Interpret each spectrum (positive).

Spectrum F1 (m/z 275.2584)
275.2582,14.3% C16H35O3+ (precursor);258.2501,16.0%;257.2469,100.0% C16H33O2+;253.7907,3.5%;210.2295,3.3%;207.0996,3.4%;199.8945,3.4%;188.1858,4.0%;180.1928,3.6%;163.1450,5.1%;143.1145,3.5%;135.1041,3.3%;117.0919,3.3%;104.0775,3.2%;103.0732,8.7%;101.0658,3.5%;96.0887,3.2%;86.1014,3.8%
Annotation: Best ion formula, uncertain: C16H35O3+. (p = 0.81). Retention time: 463 s.

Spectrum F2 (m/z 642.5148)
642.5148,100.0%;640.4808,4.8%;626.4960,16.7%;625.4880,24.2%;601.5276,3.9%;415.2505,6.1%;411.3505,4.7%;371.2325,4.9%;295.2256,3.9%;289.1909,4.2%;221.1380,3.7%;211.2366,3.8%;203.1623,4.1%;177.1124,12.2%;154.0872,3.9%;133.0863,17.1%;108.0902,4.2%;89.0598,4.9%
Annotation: Best ion formula, uncertain: C33H72NO10+. This spectrum alone may not be enough to confirm it. Retention time: 464 s.

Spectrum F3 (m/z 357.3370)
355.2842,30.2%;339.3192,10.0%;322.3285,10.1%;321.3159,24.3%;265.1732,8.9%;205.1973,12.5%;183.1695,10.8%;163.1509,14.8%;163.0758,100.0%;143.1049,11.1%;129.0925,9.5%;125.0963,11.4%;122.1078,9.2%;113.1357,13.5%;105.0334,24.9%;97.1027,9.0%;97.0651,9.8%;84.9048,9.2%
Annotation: Best ion formula, uncertain: C22H45O3+. Retention time: 464 s.

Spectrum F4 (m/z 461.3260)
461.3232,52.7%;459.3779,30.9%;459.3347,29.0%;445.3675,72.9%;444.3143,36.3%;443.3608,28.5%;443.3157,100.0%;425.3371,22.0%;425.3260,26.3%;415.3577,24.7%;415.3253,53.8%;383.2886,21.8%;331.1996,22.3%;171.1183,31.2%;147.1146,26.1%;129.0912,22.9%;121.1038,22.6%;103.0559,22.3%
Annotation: Best ion formula, uncertain: C28H45O5+. Much of the strong signal is not assigned to this ion. Retention time: 465 s.

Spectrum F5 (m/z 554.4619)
554.4617,89.2% C29H64NO8+ (precursor);539.4475,13.5%;538.4373,50.7%;537.4376,100.0% C29H61O8+;425.3900,10.8%;344.3172,13.3%;343.3171,9.4%;327.1989,31.5%;299.2909,12.6%;276.1837,10.6%;261.1164,9.3%;257.1836,9.1%;255.2340,9.4%;227.1691,13.6%;221.1585,9.6%;177.1112,12.5%;133.0855,36.3%;89.0603,12.2%
Annotation: Tentatively CCCCCCCCCCCCCCCOCCOCCOCCOCCOCCOCCOCCO or a related isomer (C29H60O8, [M+NH4]+). A better scan would help confirm this. (p = 0.52). Retention time: 467 s.
Chance of each structure for C29H60O8 [M+NH4]+: CCCCCCCCCCCCCCCOCCOCCOCCOCCOCCOCCOCCO: 0.52; other: 0.48

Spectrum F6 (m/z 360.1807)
343.1528,3.0%;341.3506,3.2%;327.2748,2.9%;327.2388,4.0%;325.2103,3.0%;303.1813,3.0%;175.1530,3.6%;164.1124,2.9%;164.0792,11.6%;163.0752,100.0% C10H11O2+;162.9964,3.0%;162.9736,3.1%;136.1223,3.4%;133.1011,3.2%;109.9580,3.5%;106.0407,2.9%;105.0330,29.0% C7H5O+;95.0837,3.0%
Annotation: Composition C20H26NO5+; not identified further. A better scan would help confirm this. (p = 0.94). Retention time: 470 s.

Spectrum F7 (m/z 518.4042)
515.3904,18.7%;503.3940,16.2%;485.3734,11.6%;484.3695,12.0%;483.3668,25.0% C28H51O6+;481.3530,20.9%;314.2782,9.4%;313.2735,79.5% C19H37O3+;310.2843,16.6%;309.2805,31.9% C20H37O2+;246.1462,15.7%;245.1398,100.0% C12H21O5+;228.1263,10.9%;227.1280,72.0% C12H19O4+;189.1096,15.7%;171.1002,14.0%;135.0786,10.6%;123.0790,9.8%
Annotation: Best ion formula, uncertain: C28H56NO7+. Retention time: 473 s.

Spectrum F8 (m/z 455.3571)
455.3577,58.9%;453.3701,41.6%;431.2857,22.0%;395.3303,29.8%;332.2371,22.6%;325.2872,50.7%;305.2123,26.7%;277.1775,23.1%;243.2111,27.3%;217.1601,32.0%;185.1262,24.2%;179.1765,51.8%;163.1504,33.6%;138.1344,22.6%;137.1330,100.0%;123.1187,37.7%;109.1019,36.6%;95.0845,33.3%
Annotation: Small ions: 137.1330 C10H17+, 109.1019 C8H13+. Retention time: 478 s.

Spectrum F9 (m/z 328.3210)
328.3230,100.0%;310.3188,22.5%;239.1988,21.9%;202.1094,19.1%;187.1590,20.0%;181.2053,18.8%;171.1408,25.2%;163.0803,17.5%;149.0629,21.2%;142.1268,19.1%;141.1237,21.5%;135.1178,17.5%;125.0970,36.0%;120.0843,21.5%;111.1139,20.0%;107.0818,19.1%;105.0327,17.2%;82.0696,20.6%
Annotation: Best ion formula, uncertain: C20H42NO2+. Much of the strong signal is not assigned to this ion. Retention time: 479 s.

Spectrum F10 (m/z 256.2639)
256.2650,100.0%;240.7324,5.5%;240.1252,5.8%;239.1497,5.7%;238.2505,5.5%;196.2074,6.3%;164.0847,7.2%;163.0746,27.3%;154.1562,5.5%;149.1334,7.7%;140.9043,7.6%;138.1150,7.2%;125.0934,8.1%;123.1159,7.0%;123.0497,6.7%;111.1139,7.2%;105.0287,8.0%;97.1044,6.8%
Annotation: Best ion formula, uncertain: C16H34NO+. Retention time: 482 s.

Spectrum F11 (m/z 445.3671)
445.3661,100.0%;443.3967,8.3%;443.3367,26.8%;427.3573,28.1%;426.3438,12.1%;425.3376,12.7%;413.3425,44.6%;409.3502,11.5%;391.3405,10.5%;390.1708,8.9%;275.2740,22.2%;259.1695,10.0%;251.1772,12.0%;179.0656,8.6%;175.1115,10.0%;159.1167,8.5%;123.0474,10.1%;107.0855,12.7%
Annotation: Best ion formula, uncertain: C29H49O3+. Retention time: 484 s.

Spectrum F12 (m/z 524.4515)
524.4501,60.5% C28H62NO7+ (precursor);510.4645,10.4%;509.4083,32.0%;508.4215,32.6% C27H58NO7+;507.4241,100.0% C28H59O7+;442.3532,14.5%;396.3239,10.8%;351.2641,11.4%;271.1589,10.4%;213.1153,10.1%;189.1247,10.1%;177.1142,17.3%;173.0796,9.9%;158.1202,10.1%;133.0870,14.8%;127.1479,13.0% C9H19+;111.0404,10.6%;89.0589,11.1%
Annotation: Best ion formula, uncertain: C28H62NO7+. A better scan would help confirm this. (p = 0.72). Retention time: 487 s.

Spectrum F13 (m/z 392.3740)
377.3299,30.0%;376.3434,27.9% C21H46NO4+;375.3472,57.7% C22H47O4+;301.2874,11.2%;269.2342,12.1%;247.1773,11.0%;225.2565,10.4%;187.1560,11.2%;169.1983,10.6%;159.1149,19.7%;151.0957,100.0% C6H15O4+;145.1012,13.4%;139.1492,12.3%;133.0851,27.6%;131.0815,11.4%;128.0608,11.5%;95.0856,11.2% C7H11+;89.0606,13.0%
Annotation: Best ion formula, uncertain: C22H50NO4+. (p = 0.54). Retention time: 488 s.

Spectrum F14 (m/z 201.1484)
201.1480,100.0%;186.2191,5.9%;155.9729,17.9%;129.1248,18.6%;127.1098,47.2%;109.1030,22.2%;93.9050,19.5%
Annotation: Best ion formula, uncertain: C11H21O3+. A better scan would help confirm this. Retention time: 491 s.

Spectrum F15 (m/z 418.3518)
401.3454,9.7%;399.2137,9.4%;385.3168,10.2%;384.3120,14.6% C22H42NO4+;383.3148,71.1% C23H43O4+;339.2748,8.7%;258.2125,22.3%;257.2120,85.8% C15H29O3+;242.2053,8.9%;227.1820,8.5%;202.1529,23.3%;201.1491,100.0% C11H21O3+;191.1419,8.5% C13H19O+;183.1699,18.9%;173.1145,10.3%;171.1362,9.3%;95.0895,9.8%;79.0278,9.9%
Annotation: Best ion formula, uncertain: C23H48NO5+. (p = 0.57). Retention time: 492 s.

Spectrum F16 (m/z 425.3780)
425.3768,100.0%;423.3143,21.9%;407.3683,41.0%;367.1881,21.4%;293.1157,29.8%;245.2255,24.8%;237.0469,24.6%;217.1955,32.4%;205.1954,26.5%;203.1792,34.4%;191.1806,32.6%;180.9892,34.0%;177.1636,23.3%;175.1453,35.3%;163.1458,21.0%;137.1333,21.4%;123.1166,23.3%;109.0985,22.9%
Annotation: Composition C30H49O+; not identified further. Retention time: 495 s.

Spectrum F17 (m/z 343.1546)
341.4063,9.7%;341.2080,10.1%;325.2970,9.5%;324.3190,12.7%;307.1928,10.3%;287.2774,11.9%;263.2411,11.1%;253.2590,10.7%;247.1623,11.7%;217.1099,11.1%;213.1331,11.3%;190.1297,9.3%;165.0861,11.3%;164.0796,28.3%;163.0755,100.0% C10H11O2+;127.0777,9.7%;106.0390,10.3%;105.0330,55.4% C7H5O+
Annotation: Likely Di(propylene glycol) dibenzoate, CC(COCC(C)OC(=O)c1ccccc1)OC(=O)c1ccccc1 or a close isomer (C20H22O5, [M+H]+). (p = 0.74). Retention time: 497 s.
Chance of each structure for C20H22O5 [M+H]+: Di(propylene glycol) dibenzoate, CC(COCC(C)OC(=O)c1ccccc1)OC(=O)c1ccccc1: 0.43; 2-(2-benzoyloxypropoxy)propyl benzoate, CC(COC(=O)c1ccccc1)OCC(C)OC(=O)c1ccccc1: 0.19; 3-(3-benzoyloxypropoxy)propyl benzoate, O=C(OCCCOCCCOC(=O)c1ccccc1)c1ccccc1: 0.08; other: 0.30

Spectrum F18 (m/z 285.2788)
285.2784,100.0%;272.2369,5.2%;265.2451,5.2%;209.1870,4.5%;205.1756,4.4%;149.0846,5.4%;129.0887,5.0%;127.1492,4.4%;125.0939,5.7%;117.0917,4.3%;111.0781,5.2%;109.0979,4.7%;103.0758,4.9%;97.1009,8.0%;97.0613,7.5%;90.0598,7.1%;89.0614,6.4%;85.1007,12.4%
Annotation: Composition C18H37O2+; not identified further. Retention time: 498 s.

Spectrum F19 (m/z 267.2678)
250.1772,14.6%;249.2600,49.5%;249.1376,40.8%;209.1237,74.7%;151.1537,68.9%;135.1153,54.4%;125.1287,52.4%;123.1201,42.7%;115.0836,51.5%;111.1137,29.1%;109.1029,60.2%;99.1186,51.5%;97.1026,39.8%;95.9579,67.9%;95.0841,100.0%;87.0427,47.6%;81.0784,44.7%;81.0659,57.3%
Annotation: Composition C18H35O+; not identified further. A better scan would help confirm this. Much of the strong signal is not assigned to this ion. Retention time: 498 s.

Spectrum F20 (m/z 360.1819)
345.1701,3.8%;341.3253,3.6%;327.2129,3.5%;323.1850,4.3%;296.1415,4.1%;291.0597,3.2%;290.1482,3.1%;190.9060,4.0%;165.0886,4.6%;164.0792,18.9%;163.1038,4.6%;163.0752,100.0% C10H11O2+;153.0943,3.6%;116.9874,3.0%;106.0398,4.4%;105.0551,3.8%;105.0354,20.0%;99.0455,4.0%
Annotation: [M+NH4]+ of C20H22O5; best candidate, uncertain: Di(propylene glycol) dibenzoate, CC(COCC(C)OC(=O)c1ccccc1)OC(=O)c1ccccc1. Class: Benzene and substituted derivatives. A better scan would help confirm this. (p = 0.56). Retention time: 501 s.
Chance of each structure for C20H22O5 [M+NH4]+: Di(propylene glycol) dibenzoate, CC(COCC(C)OC(=O)c1ccccc1)OC(=O)c1ccccc1: 0.56; 2-(2-benzoyloxypropoxy)propyl benzoate, CC(COC(=O)c1ccccc1)OCC(C)OC(=O)c1ccccc1: 0.10; 2-(1-benzoyloxypropan-2-yloxy)propyl benzoate, CC(COC(=O)c1ccccc1)OC(C)COC(=O)c1ccccc1: 0.05; 3-(3-benzoyloxypropoxy)propyl benzoate, O=C(OCCCOCCCOC(=O)c1ccccc1)c1ccccc1: 0.04; other: 0.25

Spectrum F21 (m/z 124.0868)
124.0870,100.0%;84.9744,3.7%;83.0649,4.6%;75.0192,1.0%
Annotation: Best ion formula, uncertain: C6H10N3+. Retention time: 506 s.

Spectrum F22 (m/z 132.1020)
132.1021,100.0% C6H14NO2+ (precursor);111.0202,13.0%;90.0524,8.0%;87.0988,10.7%;86.0966,44.2% C5H12N+;86.0239,9.7%
Annotation: Ion C6H14NO2+, likely [M+H]+ of C6H13NO2; structure open. Class: Carboxylic acids and derivatives. (p = 0.89). Retention time: 508 s.
Chance of each structure for C6H13NO2 [M+H]+: Leucine, CC(C)CC(N)C(=O)O: 0.26; Isoleucine, CCC(C)C(N)C(=O)O: 0.03; other: 0.71

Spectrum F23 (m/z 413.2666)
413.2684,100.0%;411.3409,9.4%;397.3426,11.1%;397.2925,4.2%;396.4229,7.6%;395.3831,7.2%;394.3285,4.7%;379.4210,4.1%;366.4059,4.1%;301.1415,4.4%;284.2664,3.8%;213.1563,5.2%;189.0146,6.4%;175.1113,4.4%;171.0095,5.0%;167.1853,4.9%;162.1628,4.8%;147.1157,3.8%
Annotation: Best ion formula, uncertain: C24H38NaO4+. Retention time: 509 s.

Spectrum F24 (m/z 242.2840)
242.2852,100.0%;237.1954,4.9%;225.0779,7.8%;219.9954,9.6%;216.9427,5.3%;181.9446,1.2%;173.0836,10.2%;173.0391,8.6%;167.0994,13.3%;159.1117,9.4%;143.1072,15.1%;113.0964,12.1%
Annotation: Best ion formula, uncertain: C16H36N+. Retention time: 514 s.

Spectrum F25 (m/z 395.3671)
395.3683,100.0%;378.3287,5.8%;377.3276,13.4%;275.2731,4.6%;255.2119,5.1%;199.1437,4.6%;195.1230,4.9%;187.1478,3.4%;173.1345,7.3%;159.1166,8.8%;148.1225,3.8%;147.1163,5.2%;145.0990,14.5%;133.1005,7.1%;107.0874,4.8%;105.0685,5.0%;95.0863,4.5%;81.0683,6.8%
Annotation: Best ion formula, uncertain: C29H47+. A better scan would help confirm this. Retention time: 514 s.

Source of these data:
Sample origin: Homo sapiens
Instrument: maXis
Preparation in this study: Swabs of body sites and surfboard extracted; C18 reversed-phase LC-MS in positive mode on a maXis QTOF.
Material: skin swab: Chest
Method: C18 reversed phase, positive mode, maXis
Title: Surferbiome Ireland
Keywords: surfer, american gut
